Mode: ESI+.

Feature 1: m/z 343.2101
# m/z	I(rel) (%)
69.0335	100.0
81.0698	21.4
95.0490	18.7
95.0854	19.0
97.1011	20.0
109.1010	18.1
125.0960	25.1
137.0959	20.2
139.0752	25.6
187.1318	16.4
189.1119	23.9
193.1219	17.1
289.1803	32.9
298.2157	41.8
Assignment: Tentative composition C18H31O6+. This scan alone may not settle the call. Observed at 238 s.
Peak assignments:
- 289.1803: C18H25O3+ (3 H2O lost)
- 193.1219: C12H17O2+
- 189.1119: C9H17O4+
- 187.1318: C10H19O3+
- 139.0752: C8H11O2+
- 137.0959: C9H13O+
- 125.0960: C8H13O+
- 109.1010: C8H13+
- 97.1011: C7H13+
- 95.0854: C7H11+
- 95.0490: C6H7O+
- 81.0698: C6H9+
- 69.0335: C4H5O+

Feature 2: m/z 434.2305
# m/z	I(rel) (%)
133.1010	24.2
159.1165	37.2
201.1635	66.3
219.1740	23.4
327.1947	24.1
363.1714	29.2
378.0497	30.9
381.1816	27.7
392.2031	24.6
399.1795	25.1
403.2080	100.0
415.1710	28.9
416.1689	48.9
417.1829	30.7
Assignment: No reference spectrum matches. No formula scored well. Small ions: 159.1165 C12H15+. Observed at 269 s.

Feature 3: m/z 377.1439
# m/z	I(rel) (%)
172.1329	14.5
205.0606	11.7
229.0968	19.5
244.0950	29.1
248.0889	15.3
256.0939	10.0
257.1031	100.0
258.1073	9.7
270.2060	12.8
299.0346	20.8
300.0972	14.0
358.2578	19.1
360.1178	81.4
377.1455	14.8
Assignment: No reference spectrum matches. Ranked ion formulas (unconfirmed): C17H21N4O6+, score 0.45. Mass differences fit NH3 to 360.1178. Small ions: 172.1329 C9H18NO2+. Observed at 194 s.

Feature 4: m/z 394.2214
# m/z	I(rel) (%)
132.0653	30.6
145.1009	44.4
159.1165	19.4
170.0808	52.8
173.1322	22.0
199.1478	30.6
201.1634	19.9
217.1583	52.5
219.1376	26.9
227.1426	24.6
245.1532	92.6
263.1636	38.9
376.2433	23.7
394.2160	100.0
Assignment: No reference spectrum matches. Ranked ion formulas (unconfirmed): C21H32NO6+, score 0.81. If C21H32NO6+: fragments: 263.1636 C16H23O3+, 245.1532 C16H21O2+, 227.1426 C16H19O+, 219.1376 C14H19O2+, 217.1583 C15H21O+, 201.1634 C15H21+, 199.1478 C15H19+, 173.1322 C13H17+, 170.0808 C8H12NO3+, 159.1165 C12H15+, 145.1009 C11H13+. Observed at 241 s.

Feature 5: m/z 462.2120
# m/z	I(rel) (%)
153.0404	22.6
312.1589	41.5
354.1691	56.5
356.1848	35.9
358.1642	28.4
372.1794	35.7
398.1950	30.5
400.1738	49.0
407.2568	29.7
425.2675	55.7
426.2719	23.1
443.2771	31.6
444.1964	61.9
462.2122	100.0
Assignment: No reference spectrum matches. No formula scored well. Mass differences fit CH2O2 + H2O to 398.1950. Observed at 255 s.

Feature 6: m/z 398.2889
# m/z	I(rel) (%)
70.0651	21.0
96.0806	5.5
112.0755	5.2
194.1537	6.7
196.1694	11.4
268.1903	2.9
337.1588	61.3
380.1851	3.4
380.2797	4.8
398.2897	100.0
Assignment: Tentative composition C22H40NO5+. Observed at 236 s.

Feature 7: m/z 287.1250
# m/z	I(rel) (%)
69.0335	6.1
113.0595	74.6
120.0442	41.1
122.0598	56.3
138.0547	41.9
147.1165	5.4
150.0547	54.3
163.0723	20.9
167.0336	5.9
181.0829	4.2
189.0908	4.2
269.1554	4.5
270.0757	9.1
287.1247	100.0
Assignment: Ion formula C15H20NaO4+; adduct and structure open. This ion alone may not settle the call. Observed at 219 s.

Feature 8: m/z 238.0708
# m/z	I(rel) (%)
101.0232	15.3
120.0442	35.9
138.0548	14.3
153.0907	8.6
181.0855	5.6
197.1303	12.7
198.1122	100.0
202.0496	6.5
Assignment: Ion C11H12NO5+, likely [M+H]+ of C11H11NO5; structure open. Some main peaks are unassigned, so the spectrum may be mixed. Observed at 194 s.

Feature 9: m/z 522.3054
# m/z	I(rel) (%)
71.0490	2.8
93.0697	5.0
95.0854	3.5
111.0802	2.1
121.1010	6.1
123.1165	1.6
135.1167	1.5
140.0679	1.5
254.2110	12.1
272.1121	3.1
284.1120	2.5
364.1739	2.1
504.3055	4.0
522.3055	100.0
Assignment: Tentative composition C28H44NO8+. Observed at 221 s.
Peak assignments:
- 522.3055: C28H44NO8+ (precursor)
- 364.1739: C19H26NO6+
- 284.1120: C13H18NO6+
- 272.1121: C12H18NO6+
- 254.2110: C15H28NO2+
- 135.1167: C10H15+
- 123.1165: C9H15+
- 111.0802: C7H11O+
- 95.0854: C7H11+
- 93.0697: C7H9+
- 71.0490: C4H7O+

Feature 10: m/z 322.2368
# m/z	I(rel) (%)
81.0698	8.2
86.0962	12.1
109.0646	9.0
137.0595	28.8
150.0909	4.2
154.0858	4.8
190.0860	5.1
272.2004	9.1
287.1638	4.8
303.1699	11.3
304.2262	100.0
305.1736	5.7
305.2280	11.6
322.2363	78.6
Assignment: Ion C19H32NO3+, likely [M+H]+ of C19H31NO3; structure open. This scan alone may not settle the call. Observed at 257 s.
Peak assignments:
- 322.2363: C19H32NO3+ (precursor)
- 304.2262: C19H30NO2+ (H2O lost)
- 272.2004: C18H26NO+ (CH6O2 lost)
- 154.0858: C8H12NO2+
- 150.0909: C9H12NO+
- 137.0595: C8H9O2+
- 109.0646: C7H9O+
- 86.0962: C5H12N+
- 81.0698: C6H9+

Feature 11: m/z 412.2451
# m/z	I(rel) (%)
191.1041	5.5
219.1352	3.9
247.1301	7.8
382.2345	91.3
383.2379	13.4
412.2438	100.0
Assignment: Tentative composition C23H35NNaO4+. Observed at 212 s.
Peak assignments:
- 412.2438: C23H35NNaO4+ (precursor)
- 382.2345: C22H33NNaO3+ (CH2O lost)
- 247.1301: C13H20NaO3+
- 219.1352: C12H20NaO2+
- 191.1041: C10H16NaO2+

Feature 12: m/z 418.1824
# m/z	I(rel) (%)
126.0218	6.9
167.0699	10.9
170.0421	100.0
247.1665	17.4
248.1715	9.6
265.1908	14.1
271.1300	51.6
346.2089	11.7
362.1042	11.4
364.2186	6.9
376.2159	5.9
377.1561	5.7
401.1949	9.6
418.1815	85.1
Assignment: Tentative composition C20H29NNaO7+. Observed at 222 s.
Peak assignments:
- 418.1815: C20H29NNaO7+ (precursor)
- 377.1561: C18H26NaO7+ (C2H3N lost)
- 271.1300: C15H20NaO3+
- 247.1665: C14H24NaO2+
- 170.0421: C5H9NNaO4+
- 167.0699: C9H11O3+

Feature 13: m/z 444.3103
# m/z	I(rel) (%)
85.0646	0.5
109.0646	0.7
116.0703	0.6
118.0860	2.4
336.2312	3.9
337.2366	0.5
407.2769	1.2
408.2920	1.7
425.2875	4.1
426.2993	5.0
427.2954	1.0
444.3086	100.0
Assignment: Tentative composition C27H42NO4+. Observed at 230 s.

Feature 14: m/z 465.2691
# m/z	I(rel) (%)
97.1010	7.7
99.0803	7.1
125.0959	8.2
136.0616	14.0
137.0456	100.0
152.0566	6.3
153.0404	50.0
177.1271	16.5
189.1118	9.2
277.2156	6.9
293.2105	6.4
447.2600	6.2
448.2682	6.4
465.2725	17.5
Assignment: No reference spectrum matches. Ranked ion formulas (unconfirmed): C23H37N4O6+, score 0.14. Small ions: 137.0456 C5H5N4O+, 136.0616 C5H6N5+, 125.0959 C8H13O+, 99.0803 C6H11O+, 97.1010 C7H13+. Observed at 261 s.

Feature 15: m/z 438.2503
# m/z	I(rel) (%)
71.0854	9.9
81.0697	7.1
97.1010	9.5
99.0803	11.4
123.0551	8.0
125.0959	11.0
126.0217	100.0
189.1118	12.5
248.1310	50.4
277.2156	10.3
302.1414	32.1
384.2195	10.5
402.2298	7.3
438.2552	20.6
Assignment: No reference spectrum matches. Ranked ion formulas (unconfirmed): C20H40NO7S+, score 0.08. Mass differences fit 3 H2O to 384.2195. Small ions: 125.0959 C8H13O+, 123.0551 C6H7N2O+, 99.0803 C6H11O+, 97.1010 C7H13+, 81.0697 C6H9+, 71.0854 C5H11+. Observed at 249 s.

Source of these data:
Source: Alternaria
Instrument: Q Exactive
Study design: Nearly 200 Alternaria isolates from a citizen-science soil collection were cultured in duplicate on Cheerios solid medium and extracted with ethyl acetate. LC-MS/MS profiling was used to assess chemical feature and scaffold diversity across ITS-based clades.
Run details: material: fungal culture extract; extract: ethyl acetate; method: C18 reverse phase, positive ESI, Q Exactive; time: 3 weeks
Study: Chemical and Genetic Fungal Diversity
MassIVE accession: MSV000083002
